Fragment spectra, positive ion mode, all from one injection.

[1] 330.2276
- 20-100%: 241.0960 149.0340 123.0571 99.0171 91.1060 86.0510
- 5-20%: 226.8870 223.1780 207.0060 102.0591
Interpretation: Ion formula probably C17H32NO5+. A better scan would help confirm this. Some main peaks are unassigned, so the spectrum may be mixed. RT 326 s.

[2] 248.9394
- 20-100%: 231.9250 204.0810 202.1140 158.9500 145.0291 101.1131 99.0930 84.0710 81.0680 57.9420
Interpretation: No confident match or formula. RT 326 s.

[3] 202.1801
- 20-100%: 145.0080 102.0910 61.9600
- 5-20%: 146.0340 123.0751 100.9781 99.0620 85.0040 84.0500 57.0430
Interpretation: Ion C11H24NO2+, likely [M+H]+ of C11H23NO2; structure open. RT 327 s.

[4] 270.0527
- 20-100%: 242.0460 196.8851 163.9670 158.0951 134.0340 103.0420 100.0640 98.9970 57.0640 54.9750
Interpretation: No confident match or formula. RT 327 s.

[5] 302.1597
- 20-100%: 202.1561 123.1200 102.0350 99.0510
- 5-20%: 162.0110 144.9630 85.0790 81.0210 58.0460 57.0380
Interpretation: Composition C14H24NO6+; not identified further. A better scan would help confirm this. RT 327 s.

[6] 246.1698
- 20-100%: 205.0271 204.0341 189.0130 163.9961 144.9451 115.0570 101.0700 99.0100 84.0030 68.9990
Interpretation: Ion formula probably C12H24NO4+. Some main peaks are unassigned, so the spectrum may be mixed. RT 328 s.

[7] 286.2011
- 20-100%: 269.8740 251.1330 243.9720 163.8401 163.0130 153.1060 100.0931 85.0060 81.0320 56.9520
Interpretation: Ion formula probably C15H28NO4+. Some main peaks are unassigned, so the spectrum may be mixed. RT 328 s.

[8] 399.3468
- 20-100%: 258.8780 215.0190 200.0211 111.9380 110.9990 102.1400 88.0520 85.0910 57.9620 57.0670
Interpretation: Ion formula probably C24H47O4+. Some main peaks are unassigned, so the spectrum may be mixed. RT 328 s.

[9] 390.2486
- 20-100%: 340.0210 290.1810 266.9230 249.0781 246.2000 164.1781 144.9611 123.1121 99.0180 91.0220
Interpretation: Unknown. RT 328 s.

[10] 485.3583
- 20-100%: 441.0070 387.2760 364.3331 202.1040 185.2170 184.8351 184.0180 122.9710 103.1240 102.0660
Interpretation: No annotation. RT 328 s.

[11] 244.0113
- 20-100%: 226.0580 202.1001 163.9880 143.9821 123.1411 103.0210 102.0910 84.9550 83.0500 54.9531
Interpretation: No annotation. RT 328 s.

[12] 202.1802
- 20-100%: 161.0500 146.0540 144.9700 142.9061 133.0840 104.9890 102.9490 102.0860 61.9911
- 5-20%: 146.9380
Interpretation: Ion formula probably C11H24NO2+. Some main peaks are unassigned, so the spectrum may be mixed. RT 328 s.

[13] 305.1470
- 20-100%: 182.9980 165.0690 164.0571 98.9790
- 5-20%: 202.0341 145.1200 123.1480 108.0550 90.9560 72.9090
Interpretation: Composition C14H22N2NaO4+; not identified further. A better scan would help confirm this. Some main peaks are unassigned, so the spectrum may be mixed. RT 329 s.

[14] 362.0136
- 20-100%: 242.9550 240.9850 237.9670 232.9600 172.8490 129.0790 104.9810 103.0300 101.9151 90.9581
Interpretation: Likely inorganic or metal-containing ion. RT 329 s.

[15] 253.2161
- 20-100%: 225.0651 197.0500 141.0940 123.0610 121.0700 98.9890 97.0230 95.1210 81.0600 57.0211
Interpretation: No confident match or formula. RT 329 s.

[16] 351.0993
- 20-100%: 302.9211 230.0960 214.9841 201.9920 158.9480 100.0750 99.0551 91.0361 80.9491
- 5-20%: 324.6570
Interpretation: Unknown. RT 329 s.

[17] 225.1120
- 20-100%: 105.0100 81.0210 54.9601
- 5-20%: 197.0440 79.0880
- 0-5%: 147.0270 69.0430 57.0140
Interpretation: Composition C12H17O4+; not identified further. A better scan would help confirm this. Some main peaks are unassigned, so the spectrum may be mixed. RT 329 s.

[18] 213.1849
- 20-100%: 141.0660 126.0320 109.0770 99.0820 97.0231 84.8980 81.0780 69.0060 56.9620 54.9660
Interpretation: Ion formula probably C13H25O2+. Some main peaks are unassigned, so the spectrum may be mixed. RT 330 s.

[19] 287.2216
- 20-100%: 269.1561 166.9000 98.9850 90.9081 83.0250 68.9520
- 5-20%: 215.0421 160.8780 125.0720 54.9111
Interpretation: Ion formula probably C16H31O4+. Some main peaks are unassigned, so the spectrum may be mixed. RT 330 s.

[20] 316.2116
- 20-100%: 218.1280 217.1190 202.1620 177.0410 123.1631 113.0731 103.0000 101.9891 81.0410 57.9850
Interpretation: Ion formula probably C16H30NO5+. A better scan would help confirm this. Some main peaks are unassigned, so the spectrum may be mixed. RT 330 s.

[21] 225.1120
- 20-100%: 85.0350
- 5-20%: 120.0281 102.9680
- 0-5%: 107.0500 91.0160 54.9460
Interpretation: Composition C12H17O4+; not identified further. A better scan would help confirm this. Some main peaks are unassigned, so the spectrum may be mixed. RT 331 s.

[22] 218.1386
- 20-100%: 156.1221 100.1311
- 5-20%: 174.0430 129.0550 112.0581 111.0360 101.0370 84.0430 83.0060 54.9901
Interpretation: Ion formula probably C10H20NO4+. Some main peaks are unassigned, so the spectrum may be mixed. RT 331 s.

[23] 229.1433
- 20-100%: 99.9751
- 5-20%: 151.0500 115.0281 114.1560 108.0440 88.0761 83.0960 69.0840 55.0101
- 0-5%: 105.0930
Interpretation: Ion formula probably C12H21O4+. Another ion of the same compound would help confirm this. Some main peaks are unassigned, so the spectrum may be mixed. RT 331 s.

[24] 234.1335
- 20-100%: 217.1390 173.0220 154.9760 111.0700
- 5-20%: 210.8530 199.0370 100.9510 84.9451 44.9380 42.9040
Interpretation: Ion formula probably C10H20NO5+. Some main peaks are unassigned, so the spectrum may be mixed. RT 331 s.

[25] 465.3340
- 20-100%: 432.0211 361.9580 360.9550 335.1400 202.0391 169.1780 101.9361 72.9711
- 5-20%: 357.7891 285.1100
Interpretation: Ion formula probably C26H50KO4+. Another ion of the same compound would help confirm this. Some main peaks are unassigned, so the spectrum may be mixed. RT 332 s.

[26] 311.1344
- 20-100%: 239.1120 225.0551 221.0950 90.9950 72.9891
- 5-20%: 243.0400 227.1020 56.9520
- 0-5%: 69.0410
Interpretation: Likely siloxane background ion. A better scan would help confirm this. RT 332 s.

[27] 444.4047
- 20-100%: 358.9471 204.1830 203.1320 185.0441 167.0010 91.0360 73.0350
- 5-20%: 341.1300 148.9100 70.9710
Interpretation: Ion formula probably C26H54NO4+. Some main peaks are unassigned, so the spectrum may be mixed. RT 332 s.

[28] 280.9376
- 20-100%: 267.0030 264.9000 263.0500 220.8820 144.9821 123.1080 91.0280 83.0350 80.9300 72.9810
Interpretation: Unknown. RT 332 s.

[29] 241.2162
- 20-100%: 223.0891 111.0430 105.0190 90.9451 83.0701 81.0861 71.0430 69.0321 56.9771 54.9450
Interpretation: Ion formula probably C15H29O2+. Some main peaks are unassigned, so the spectrum may be mixed. RT 333 s.

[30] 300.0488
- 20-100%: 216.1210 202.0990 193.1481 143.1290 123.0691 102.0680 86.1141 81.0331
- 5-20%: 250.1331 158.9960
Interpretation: Unknown. RT 334 s.

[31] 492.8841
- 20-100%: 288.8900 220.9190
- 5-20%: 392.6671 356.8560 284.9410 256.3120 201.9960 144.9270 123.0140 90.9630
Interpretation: Likely inorganic or metal-containing ion. RT 334 s.

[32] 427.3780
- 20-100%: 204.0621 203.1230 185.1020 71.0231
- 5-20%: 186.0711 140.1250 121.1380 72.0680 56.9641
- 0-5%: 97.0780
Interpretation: Composition C26H51O4+; not identified further. A better scan would help confirm this. Some main peaks are unassigned, so the spectrum may be mixed. RT 335 s.

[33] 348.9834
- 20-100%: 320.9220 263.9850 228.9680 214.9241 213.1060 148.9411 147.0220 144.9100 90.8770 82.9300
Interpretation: Likely inorganic or metal-containing ion. RT 336 s.

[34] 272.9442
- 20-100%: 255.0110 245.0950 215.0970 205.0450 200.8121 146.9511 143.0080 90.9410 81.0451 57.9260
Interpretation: No confident match or formula. RT 337 s.

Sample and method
Source: Homo sapiens
MS platform: Orbitrap Eclipse
Material: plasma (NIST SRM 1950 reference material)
Method: MS/MS in quadrupole linear ion trap
Data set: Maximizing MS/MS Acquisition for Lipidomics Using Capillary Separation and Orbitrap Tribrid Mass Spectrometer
